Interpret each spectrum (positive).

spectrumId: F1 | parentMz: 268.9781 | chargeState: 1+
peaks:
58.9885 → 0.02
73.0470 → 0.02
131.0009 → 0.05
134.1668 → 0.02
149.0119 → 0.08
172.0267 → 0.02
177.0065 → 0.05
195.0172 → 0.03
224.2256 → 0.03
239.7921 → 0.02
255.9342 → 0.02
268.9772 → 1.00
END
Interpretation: Tentative formulas, best first: C10H6ClN2O3S+ (46% of fragment height). Top candidate: [M+H]+ of C10H5ClN2O3S. Retention time: 0.5 min.

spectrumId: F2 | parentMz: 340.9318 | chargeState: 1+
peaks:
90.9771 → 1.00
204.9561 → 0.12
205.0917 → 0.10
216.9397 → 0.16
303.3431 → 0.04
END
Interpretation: Reads as inorganic or metal-containing ion. Retention time: 0.9 min.

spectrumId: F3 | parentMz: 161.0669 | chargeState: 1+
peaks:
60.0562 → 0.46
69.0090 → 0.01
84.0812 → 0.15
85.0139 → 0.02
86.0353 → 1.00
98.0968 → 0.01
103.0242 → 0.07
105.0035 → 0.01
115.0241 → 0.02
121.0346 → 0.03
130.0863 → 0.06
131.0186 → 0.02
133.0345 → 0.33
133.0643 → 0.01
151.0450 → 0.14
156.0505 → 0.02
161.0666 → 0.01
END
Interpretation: Neutral losses: C2H5NO2 to 86.0353. Ion formula probably C4H9N4O3+. Retention time: 1.0 min.

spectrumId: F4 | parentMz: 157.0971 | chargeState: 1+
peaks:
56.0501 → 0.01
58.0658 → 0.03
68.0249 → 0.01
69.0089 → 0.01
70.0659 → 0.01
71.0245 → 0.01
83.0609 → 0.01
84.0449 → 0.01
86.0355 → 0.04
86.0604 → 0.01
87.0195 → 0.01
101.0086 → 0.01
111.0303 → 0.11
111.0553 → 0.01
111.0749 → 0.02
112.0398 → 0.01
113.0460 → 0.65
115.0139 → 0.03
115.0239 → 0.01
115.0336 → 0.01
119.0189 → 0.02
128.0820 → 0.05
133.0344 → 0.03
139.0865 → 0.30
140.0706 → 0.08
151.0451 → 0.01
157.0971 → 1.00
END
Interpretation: Neutral losses: NH3 to 140.0706, H2O to 139.0865. Assigned ions: 140.0706 C7H10NO2+, 139.0865 C7H11N2O+, 58.0658 C3H8N+. Ion formula probably C7H13N2O2+. Retention time: 1.0 min.

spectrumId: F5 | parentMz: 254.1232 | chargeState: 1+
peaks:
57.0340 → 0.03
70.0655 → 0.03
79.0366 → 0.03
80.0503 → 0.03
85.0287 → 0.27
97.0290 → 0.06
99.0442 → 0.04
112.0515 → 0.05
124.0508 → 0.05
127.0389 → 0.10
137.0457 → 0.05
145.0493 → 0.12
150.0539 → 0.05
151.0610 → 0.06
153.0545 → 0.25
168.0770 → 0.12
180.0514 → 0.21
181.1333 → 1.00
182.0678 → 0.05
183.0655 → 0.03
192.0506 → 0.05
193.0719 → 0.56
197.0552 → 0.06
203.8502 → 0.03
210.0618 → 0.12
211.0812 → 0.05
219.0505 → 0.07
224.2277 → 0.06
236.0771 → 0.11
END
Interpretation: Composition C9H20NO7+; not identified further. A better scan would help confirm this. Retention time: 1.1 min.

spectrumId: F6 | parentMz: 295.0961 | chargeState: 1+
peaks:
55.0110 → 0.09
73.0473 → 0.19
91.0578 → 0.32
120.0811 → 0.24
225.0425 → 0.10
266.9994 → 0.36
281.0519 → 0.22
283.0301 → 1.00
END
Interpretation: Reads as siloxane background ion. Retention time: 3.5 min.

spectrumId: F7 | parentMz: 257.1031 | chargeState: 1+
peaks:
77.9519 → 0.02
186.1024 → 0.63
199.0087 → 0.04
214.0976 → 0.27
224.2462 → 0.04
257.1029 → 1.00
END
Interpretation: Neutral losses: HNCO to 214.0976. Fragment formulas: 214.0976 C12H12N3O+, 186.1024 C11H12N3+. Likely formula C13H12N4O2 ([M+H]+, ion C13H13N4O2+). Class: Pteridines and derivatives. Retention time: 5.2 min.
Possible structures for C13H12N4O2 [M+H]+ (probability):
- Lumiflavin, Cc1cc2nc3c(O)nc(=O)nc-3n(C)c2cc1C 0.28
- something else 0.72

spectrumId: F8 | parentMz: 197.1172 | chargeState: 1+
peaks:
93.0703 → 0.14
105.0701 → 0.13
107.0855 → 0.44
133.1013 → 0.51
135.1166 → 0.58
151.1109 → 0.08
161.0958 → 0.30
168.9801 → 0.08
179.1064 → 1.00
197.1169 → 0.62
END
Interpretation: Neutral losses: H2O to 179.1064, 2 H2O to 161.0958, CH2O2 + H2O to 133.1013. Fragment formulas: 179.1064 C11H15O2+, 135.1166 C10H15+, 133.1013 C10H13+, 107.0855 C8H11+. [M+H]+ of C11H16O3; probably Loliolide, CC1(C)CC(O)CC2(C)OC(=O)C=C12 or a near isomer. Class: Benzofurans. Retention time: 5.3 min.
Possible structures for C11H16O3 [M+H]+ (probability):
- Loliolide, CC1(C)CC(O)CC2(C)OC(=O)C=C12 0.42
- something else 0.58

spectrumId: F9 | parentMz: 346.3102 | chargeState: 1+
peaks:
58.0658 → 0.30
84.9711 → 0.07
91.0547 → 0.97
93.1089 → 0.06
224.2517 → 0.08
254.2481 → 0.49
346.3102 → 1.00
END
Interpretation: Fragment formulas: 254.2481 C16H32NO+, 91.0547 C7H7+. Tentatively CC(=O)CCCCCCCCCCCC[N+](C)(C)Cc1ccccc1 or a related isomer (C23H40NO, [M]+). Class: Benzene and substituted derivatives. Retention time: 9.0 min.
Possible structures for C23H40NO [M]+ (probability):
- CC(=O)CCCCCCCCCCCC[N+](C)(C)Cc1ccccc1 0.62
- something else 0.38

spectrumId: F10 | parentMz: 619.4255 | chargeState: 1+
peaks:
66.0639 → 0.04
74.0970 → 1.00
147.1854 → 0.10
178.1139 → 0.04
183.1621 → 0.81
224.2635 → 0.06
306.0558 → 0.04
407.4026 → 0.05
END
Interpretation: Low-mass fragments fit 74.0970 C4H12N+. Tentative formulas, best first: C42H55N2O2+ (64% of fragment height). Top candidate: [M+H]+ of C42H54N2O2. Retention time: 9.9 min.

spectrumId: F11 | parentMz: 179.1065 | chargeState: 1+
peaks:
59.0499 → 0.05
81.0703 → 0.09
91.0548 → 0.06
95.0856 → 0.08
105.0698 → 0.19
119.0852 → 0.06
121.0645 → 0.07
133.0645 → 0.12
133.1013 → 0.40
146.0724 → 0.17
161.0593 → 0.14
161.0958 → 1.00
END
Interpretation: Neutral losses: H2O to 161.0958, CH2O2 to 133.1013, C2H6O to 133.0645. Likely formula C11H14O2 ([M+H]+, ion C11H15O2+). Retention time: 12.5 min.

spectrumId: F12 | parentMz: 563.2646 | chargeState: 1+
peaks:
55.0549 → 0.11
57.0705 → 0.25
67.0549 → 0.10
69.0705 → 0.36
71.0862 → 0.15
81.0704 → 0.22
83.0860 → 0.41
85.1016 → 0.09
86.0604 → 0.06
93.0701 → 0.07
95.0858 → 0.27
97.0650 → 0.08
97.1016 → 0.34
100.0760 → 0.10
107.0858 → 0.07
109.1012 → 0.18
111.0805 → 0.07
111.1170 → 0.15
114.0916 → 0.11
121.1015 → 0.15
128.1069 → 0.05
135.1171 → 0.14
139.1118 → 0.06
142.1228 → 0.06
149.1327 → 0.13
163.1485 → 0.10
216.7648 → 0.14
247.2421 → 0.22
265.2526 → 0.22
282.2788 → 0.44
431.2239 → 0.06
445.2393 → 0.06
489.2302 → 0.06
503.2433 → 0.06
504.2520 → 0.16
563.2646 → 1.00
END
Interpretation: Neutral losses: C5H8O4 to 431.2239. Low-mass fragments fit 97.1016 C7H13+, 95.0858 C7H11+, 83.0860 C6H11+, 81.0704 C6H9+, 69.0705 C5H9+. Tentative formulas, best first: C34H35N4O4+ (79% of fragment height). Retention time: 12.5 min.

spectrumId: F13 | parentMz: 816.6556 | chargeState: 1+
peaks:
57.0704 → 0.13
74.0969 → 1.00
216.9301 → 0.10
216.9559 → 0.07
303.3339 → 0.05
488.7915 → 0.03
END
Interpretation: Low-mass fragments fit 74.0969 C4H12N+, 57.0704 C4H9+. Retention time: 12.8 min.

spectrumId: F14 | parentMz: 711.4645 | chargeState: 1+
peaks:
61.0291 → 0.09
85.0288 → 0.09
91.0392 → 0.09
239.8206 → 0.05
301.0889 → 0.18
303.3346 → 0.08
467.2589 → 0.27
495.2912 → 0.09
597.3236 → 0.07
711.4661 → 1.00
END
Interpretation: Low-mass fragments fit 91.0392 C3H7O3+, 85.0288 C4H5O2+. Retention time: 13.2 min.

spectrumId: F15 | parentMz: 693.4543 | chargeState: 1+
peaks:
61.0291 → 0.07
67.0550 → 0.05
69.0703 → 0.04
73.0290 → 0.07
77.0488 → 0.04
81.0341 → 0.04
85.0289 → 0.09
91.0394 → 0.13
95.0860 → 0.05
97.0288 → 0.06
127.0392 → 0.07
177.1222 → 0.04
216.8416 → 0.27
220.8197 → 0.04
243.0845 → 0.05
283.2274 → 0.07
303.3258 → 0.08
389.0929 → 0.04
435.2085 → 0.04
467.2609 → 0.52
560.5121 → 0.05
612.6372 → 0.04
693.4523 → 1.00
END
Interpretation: Low-mass fragments fit 127.0392 C6H7O3+, 97.0288 C5H5O2+, 91.0394 C3H7O3+, 85.0289 C4H5O2+, 73.0290 C3H5O2+. Retention time: 13.5 min.

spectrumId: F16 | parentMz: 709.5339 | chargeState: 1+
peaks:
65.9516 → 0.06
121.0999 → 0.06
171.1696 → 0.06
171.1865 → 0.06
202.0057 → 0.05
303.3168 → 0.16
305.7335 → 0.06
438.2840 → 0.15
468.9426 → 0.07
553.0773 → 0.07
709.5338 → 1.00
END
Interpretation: Ion formula probably C38H74N2NaO8+. This ion alone may not settle the call. Retention time: 13.7 min.

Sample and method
Sample origin: Synechococcus elongatus
Instrument: Q Exactive HF
Preparation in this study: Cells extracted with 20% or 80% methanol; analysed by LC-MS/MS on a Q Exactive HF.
Genotype: wild type
Strain: PCC 7942
Extract: 80% methanol
Title: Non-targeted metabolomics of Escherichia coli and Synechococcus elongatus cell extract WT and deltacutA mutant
